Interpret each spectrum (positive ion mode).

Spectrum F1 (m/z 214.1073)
95.0491 ... 100 [C6H7O+]; 70.0655 ... 60 [C4H8N+]; 149.9404 ... 26; 67.0546 ... 24 [C5H7+]; 141.0005 ... 20; 116.0707 ... 18 [C5H10NO2+]; 131.9303 ... 16; 102.0552 ... 12 [C4H8NO2+]; 158.0271 ... 12; 88.0758 ... 9 [C4H10NO+]
Which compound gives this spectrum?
Tentatively 2-[[(2E,4E)-hexa-2,4-dienoyl]amino]-3-hydroxybutanoic acid, CC=CC=CC(=O)NC(C(=O)O)C(C)O or a related isomer (C10H15NO4, [M+H]+). Estimated probability 0.50. RT = 2.0 min.
Structure candidates for C10H15NO4 [M+H]+, most likely first: 0.35 2-[[(2E,4E)-hexa-2,4-dienoyl]amino]-3-hydroxybutanoic acid, CC=CC=CC(=O)NC(C(=O)O)C(C)O; 0.06 2-(hexa-2,4-dienoylamino)-4-hydroxybutanoic acid, CC=CC=CC(=O)NC(CCO)C(=O)O; 0.59 something else

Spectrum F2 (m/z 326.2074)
70.0655 ... 100 [C4H8N+]; 213.1235 ... 93 [C10H17N2O3+]; 211.1443 ... 36 [C11H19N2O2+]; 183.1493 ... 32 [C10H19N2O+]; 86.0966 ... 22 [C5H12N+]; 116.0707 ... 20 [C5H10NO2+]; 326.2077 ... 7 [C16H28N3O4+ (precursor)]; 98.0601 ... 6 [C5H8NO+]; 214.1270 ... 5
What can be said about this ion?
Tentatively Ile-Pro-Pro, CCC(C)C(N)C(=O)N1CCCC1C(=O)N1CCCC1C(=O)O or a related isomer (C16H27N3O4, [M+H]+). Likely class: Polypeptides. Estimated probability 0.57. RT = 2.0 min.
Structure candidates for C16H27N3O4 [M+H]+, most likely first: 0.57 Ile-Pro-Pro, CCC(C)C(N)C(=O)N1CCCC1C(=O)N1CCCC1C(=O)O; 0.13 Leu-Pro-Pro, CC(C)CC(N)C(=O)N1CCCC1C(=O)N1CCCC1C(=O)O; 0.30 something else

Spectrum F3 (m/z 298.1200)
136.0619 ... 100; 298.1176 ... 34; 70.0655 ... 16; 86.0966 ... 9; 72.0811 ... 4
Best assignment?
By mass alone: 86.0966 C5H12N+, 70.0655 C4H8N+. RT = 2.0 min

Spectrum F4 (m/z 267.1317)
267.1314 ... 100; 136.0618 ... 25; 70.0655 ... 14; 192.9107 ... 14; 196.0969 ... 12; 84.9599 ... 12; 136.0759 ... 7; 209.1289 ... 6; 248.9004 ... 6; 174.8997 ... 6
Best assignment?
By mass alone: 136.0618 C5H6N5+, 70.0655 C4H8N+. RT = 2.1 min

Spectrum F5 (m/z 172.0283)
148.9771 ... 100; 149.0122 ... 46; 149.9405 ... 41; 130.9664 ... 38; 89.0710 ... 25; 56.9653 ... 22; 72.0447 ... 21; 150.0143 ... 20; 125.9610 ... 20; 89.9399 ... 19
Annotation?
Likely inorganic or metal-containing ion. Estimated probability 0.80. RT = 2.1 min

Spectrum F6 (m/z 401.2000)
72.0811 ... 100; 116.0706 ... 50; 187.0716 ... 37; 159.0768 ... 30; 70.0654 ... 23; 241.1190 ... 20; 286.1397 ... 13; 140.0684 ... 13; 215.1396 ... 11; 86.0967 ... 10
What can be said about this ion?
By mass alone: 159.0768 C6H11N2O3+, 116.0706 C5H10NO2+, 86.0967 C5H12N+, 72.0811 C4H10N+, 70.0654 C4H8N+. RT = 2.1 min

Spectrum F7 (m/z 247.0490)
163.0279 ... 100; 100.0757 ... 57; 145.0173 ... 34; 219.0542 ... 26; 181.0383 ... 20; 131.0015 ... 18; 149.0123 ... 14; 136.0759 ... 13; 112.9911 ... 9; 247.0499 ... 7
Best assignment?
Likely metal adduct ion. Estimated probability 0.93. RT = 2.1 min

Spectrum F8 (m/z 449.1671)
159.0920 ... 100 [C10H11N2+]; 170.0598 ... 62 [C11H8NO+]; 130.0652 ... 39 [C9H8N+]; 70.0654 ... 36 [C4H8N+]; 285.0865 ... 13 [C15H13N2O4+]; 86.0965 ... 12 [C5H12N+]; 432.1391 ... 11 [C20H22N3O8+]; 84.0443 ... 10 [C4H6NO+]; 302.1139 ... 10 [C15H16N3O4+]; 443.3420 ... 8
Best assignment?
Tentatively NC(Cc1c[nH]c2ccccc12)C(=O)NC(CC(=O)O)C(=O)NC(CCC(=O)O)C(=O)O or a related isomer (C20H24N4O8, [M+H]+). Estimated probability 0.52. RT = 2.1 min.
Structure candidates for C20H24N4O8 [M+H]+, most likely first: 0.52 NC(Cc1c[nH]c2ccccc12)C(=O)NC(CC(=O)O)C(=O)NC(CCC(=O)O)C(=O)O; 0.03 NC(Cc1c[nH]c2ccccc12)C(=O)NC(CC(=O)NC(CCC(=O)O)C(=O)O)C(=O)O (in silico); 0.45 something else

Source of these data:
Organism or sample type: Escherichia coli
Acquired on: Q Exactive
Study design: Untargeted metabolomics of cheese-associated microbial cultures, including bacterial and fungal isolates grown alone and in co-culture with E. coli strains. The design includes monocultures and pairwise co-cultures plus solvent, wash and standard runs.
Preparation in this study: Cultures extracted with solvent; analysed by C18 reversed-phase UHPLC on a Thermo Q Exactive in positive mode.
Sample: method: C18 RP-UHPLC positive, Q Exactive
Data set: cheese cultures - Jan 2018
